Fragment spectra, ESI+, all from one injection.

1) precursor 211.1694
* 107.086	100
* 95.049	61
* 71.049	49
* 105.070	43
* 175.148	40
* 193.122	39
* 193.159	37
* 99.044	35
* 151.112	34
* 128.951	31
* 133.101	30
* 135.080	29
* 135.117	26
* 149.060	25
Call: Likely formula C13H22O2 ([M+H]+, ion C13H23O2+). (p = 0.89). RT = 4.5 min.
Assigned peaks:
- m/z 193.159 C13H21O+ (loss of H2O)
- m/z 175.148 C13H19+ (loss of 2 H2O)
- m/z 151.112 C10H15O+ (loss of C3H8O)
- m/z 135.117 C10H15+ (loss of C3H8O2)
- m/z 133.101 C10H13+ (loss of C3H10O2)
- m/z 107.086 C8H11+ (loss of C5H12O2)
- m/z 105.070 C8H9+ (loss of C5H14O2)
- m/z 99.044 C5H7O2+ (loss of C8H16)
- m/z 95.049 C6H7O+ (loss of C7H16O)
- m/z 71.049 C4H7O+ (loss of C9H16O)
Ranked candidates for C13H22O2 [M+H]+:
- CC(=O)CCC=C(C)CCC(=O)C(C)C (in silico) 0.09
- C=C1CCC(O)C(C)(C)C1CCC(C)=O 0.07
- 4-(4-hydroxy-2,6,6-trimethylcyclohexen-1-yl)butan-2-one, CC(=O)CCC1=C(C)CC(O)CC1(C)C 0.04
- other 0.80

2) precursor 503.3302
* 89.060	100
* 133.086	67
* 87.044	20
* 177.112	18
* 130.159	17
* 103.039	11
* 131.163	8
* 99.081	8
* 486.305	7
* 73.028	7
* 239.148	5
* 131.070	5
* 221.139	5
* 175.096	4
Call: Small ions: 133.086 C6H13O3+, 131.070 C6H11O3+, 130.159 C8H20N+, 103.039 C4H7O3+, 99.081 C6H11O+, 89.060 C4H9O2+, 87.044 C4H7O2+, 73.028 C3H5O2+. Often a marker: 133.086 (polyethylene glycol unit), 89.060 (polyethylene glycol unit); isomers are possible. Formula: undetermined. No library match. RT = 4.5 min

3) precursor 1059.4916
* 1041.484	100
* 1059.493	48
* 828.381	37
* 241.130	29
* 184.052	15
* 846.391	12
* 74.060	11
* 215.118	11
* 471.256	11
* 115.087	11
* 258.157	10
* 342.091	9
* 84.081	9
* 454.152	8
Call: Best ion formula, uncertain: C49H72ClN10O14+. This ion alone may not settle the call. (p = 0.67). RT = 4.7 min.
Assigned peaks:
- m/z 1059.493 C49H72ClN10O14+ precursor
- m/z 1041.484 C49H70ClN10O13+ (loss of H2O)
- m/z 258.157 C10H20N5O3+
- m/z 241.130 C10H17N4O3+
- m/z 215.118 C13H15N2O+
- m/z 184.052 C9H11ClNO+
- m/z 115.087 C5H11N2O+
- m/z 84.081 C5H10N+
- m/z 74.060 C3H8NO+

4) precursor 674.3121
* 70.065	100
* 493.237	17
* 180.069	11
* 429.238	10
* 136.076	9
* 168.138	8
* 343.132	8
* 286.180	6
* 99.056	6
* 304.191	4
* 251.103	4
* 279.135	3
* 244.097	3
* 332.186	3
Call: Small ions: 168.138 C10H18NO+, 136.076 C8H10NO+, 99.056 C4H7N2O+, 70.065 C4H8N+. Often a marker: 70.065 (proline immonium); isomers are possible. Formula: undetermined. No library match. RT = 5.5 min

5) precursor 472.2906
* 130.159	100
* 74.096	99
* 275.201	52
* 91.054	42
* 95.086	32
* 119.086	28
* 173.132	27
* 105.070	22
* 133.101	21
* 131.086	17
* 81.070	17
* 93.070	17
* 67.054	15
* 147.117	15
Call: Best ion formula, uncertain: C24H42NO8+. (p = 0.62). RT = 5.6 min.
Assigned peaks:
- m/z 275.201 C18H27O2+ (loss of C6H15NO6)
- m/z 173.132 C13H17+
- m/z 147.117 C11H15+
- m/z 133.101 C10H13+
- m/z 131.086 C10H11+
- m/z 119.086 C9H11+
- m/z 105.070 C8H9+
- m/z 95.086 C7H11+
- m/z 93.070 C7H9+
- m/z 91.054 C7H7+
- m/z 81.070 C6H9+
- m/z 67.054 C5H7+

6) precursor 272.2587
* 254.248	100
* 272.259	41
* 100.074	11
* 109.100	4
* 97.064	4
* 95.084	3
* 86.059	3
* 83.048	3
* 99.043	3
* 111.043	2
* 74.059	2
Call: Likely formula C16H33NO2 ([M+H]+, ion C16H34NO2+). A better scan would help confirm this. (p = 0.84). RT = 5.7 min.
Assigned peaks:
- m/z 272.259 C16H34NO2+ precursor
- m/z 254.248 C16H32NO+ (loss of H2O)

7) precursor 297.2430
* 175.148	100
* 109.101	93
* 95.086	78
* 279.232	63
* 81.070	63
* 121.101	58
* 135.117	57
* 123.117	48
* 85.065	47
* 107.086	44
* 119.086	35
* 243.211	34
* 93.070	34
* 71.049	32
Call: The ion is C18H33O3+. (p = 1.00). RT = 5.8 min.
Assigned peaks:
- m/z 279.232 C18H31O2+ (loss of H2O)
- m/z 243.211 C18H27+ (loss of 3 H2O)
- m/z 135.117 C10H15+ (loss of C8H18O3)
- m/z 123.117 C9H15+ (loss of C9H18O3)
- m/z 121.101 C9H13+ (loss of C9H20O3)
- m/z 119.086 C9H11+ (loss of C9H22O3)
- m/z 109.101 C8H13+ (loss of C10H20O3)
- m/z 107.086 C8H11+ (loss of C10H22O3)
- m/z 95.086 C7H11+
- m/z 93.070 C7H9+
- m/z 85.065 C5H9O+
- m/z 81.070 C6H9+
- m/z 71.049 C4H7O+

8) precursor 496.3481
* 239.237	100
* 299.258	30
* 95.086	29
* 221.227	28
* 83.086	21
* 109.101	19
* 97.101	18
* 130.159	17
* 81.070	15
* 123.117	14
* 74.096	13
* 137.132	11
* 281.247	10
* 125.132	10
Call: Best ion formula, uncertain: C24H50NO9+. (p = 0.63). RT = 6.1 min.
Assigned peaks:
- m/z 299.258 C18H35O3+ (loss of C6H15NO6)
- m/z 239.237 C16H31O+
- m/z 221.227 C16H29+
- m/z 137.132 C10H17+
- m/z 125.132 C9H17+
- m/z 123.117 C9H15+
- m/z 109.101 C8H13+
- m/z 97.101 C7H13+
- m/z 95.086 C7H11+
- m/z 83.086 C6H11+
- m/z 81.070 C6H9+

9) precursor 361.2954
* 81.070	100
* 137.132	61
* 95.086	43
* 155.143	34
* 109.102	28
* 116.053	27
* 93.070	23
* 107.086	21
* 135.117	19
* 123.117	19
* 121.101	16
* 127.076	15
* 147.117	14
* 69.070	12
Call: Likely formula C20H40O5 ([M+H]+, ion C20H41O5+). (p = 0.77). RT = 6.1 min.
Assigned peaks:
- m/z 155.143 C10H19O+
- m/z 147.117 C11H15+
- m/z 137.132 C10H17+
- m/z 135.117 C10H15+
- m/z 127.076 C7H11O2+
- m/z 123.117 C9H15+
- m/z 121.101 C9H13+
- m/z 109.102 C8H13+
- m/z 107.086 C8H11+
- m/z 95.086 C7H11+
- m/z 93.070 C7H9+
- m/z 81.070 C6H9+
- m/z 69.070 C5H9+

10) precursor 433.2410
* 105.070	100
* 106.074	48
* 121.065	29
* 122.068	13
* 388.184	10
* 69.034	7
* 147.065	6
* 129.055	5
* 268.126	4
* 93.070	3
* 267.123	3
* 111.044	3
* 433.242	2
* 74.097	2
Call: Small ions: 121.065 C8H9O+, 105.070 C8H9+, 69.034 C4H5O+. Formula: undetermined. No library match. RT = 6.3 min

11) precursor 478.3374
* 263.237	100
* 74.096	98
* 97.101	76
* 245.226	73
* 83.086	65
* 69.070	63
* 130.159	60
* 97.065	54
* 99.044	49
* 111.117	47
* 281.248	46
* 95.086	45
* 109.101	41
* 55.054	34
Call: Candidate ion formulas, none certain: C24H48NO8+, score 0.73; C28H48NO3S+, score 0.10. If C24H48NO8+: main product ions: 281.248 C18H33O2+, 245.226 C18H29+, 111.117 C8H15+, 109.101 C8H13+, 99.044 C5H7O2+, 97.101 C7H13+, 97.065 C6H9O+, 95.086 C7H11+, 83.086 C6H11+, 69.070 C5H9+, 55.054 C4H7+. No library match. RT = 6.4 min

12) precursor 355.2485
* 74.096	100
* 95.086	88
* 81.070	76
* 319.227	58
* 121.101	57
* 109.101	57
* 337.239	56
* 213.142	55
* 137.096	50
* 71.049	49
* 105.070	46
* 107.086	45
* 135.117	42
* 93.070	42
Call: Likely formula C20H34O5 ([M+H]+, ion C20H35O5+). (p = 0.84). RT = 6.6 min.
Assigned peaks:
- m/z 319.227 C20H31O3+ (loss of 2 H2O)
- m/z 137.096 C9H13O+
- m/z 135.117 C10H15+
- m/z 121.101 C9H13+
- m/z 109.101 C8H13+
- m/z 107.086 C8H11+
- m/z 105.070 C8H9+
- m/z 95.086 C7H11+
- m/z 93.070 C7H9+
- m/z 81.070 C6H9+
- m/z 71.049 C4H7O+
Ranked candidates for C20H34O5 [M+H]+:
- CCC1OC(=O)C(C)C(O)C(C)C(O)C(C)CCC(=O)C(C)=CC1C 0.14
- CCC1OC(=O)C(C)C(O)C(C)=CC(C)CC(C)C(=O)CC(O)C1C 0.13
- other 0.73

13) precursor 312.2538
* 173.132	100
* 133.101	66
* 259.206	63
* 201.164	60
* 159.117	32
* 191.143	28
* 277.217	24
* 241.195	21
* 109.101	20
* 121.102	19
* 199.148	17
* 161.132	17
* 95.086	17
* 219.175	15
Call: The ion is C18H34NO3+. (p = 0.94). RT = 6.9 min.
Assigned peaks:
- m/z 277.217 C18H29O2+ (loss of H2O + NH3)
- m/z 259.206 C18H27O+ (loss of 2 H2O + NH3)
- m/z 241.195 C18H25+ (loss of H9NO3)
- m/z 219.175 C15H23O+ (loss of C3H11NO2)
- m/z 201.164 C15H21+ (loss of C3H13NO3)
- m/z 199.148 C15H19+ (loss of C3H15NO3)
- m/z 161.132 C12H17+ (loss of C6H17NO3)
- m/z 159.117 C12H15+ (loss of C6H19NO3)
- m/z 133.101 C10H13+ (loss of C8H21NO3)
- m/z 121.102 C9H13+ (loss of C9H21NO3)
- m/z 109.101 C8H13+
- m/z 95.086 C7H11+

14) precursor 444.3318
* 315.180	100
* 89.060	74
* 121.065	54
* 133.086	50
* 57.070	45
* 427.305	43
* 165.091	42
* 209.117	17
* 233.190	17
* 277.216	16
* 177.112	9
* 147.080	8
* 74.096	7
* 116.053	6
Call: [M+NH4]+ of C24H42O6, probably CC(C)(C)CC(C)(C)c1ccc(OCCOCCOCCOCCOCCO)cc1. (p = 0.77). RT = 7.2 min.
Assigned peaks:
- m/z 427.305 C24H43O6+ (loss of NH3)
- m/z 315.180 C16H27O6+ from *c1ccc(OCCOCCOCCOCCOCCO)cc1
- m/z 233.190 C16H25O+ from *CCOc1ccc(C(C)(C)CC(C)(C)C)cc1
- m/z 209.117 C12H17O3+
- m/z 165.091 C10H13O2+
- m/z 147.080 C10H11O+
- m/z 121.065 C8H9O+
- m/z 57.070 C4H9+ from *C(C)(C)C
Ranked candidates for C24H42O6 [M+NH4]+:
- CC(C)(C)CC(C)(C)c1ccc(OCCOCCOCCOCCOCCO)cc1 0.77
- other 0.23

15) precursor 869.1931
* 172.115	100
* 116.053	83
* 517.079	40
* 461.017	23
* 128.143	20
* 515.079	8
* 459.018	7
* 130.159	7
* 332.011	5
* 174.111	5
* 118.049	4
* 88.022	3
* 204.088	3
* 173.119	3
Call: Small ions: 130.159 C8H20N+, 128.143 C8H18N+. Formula: undetermined. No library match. RT = 8.7 min

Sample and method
Species named by the depositors: Cyanobacteria
Acquired on: Q Exactive
Preparation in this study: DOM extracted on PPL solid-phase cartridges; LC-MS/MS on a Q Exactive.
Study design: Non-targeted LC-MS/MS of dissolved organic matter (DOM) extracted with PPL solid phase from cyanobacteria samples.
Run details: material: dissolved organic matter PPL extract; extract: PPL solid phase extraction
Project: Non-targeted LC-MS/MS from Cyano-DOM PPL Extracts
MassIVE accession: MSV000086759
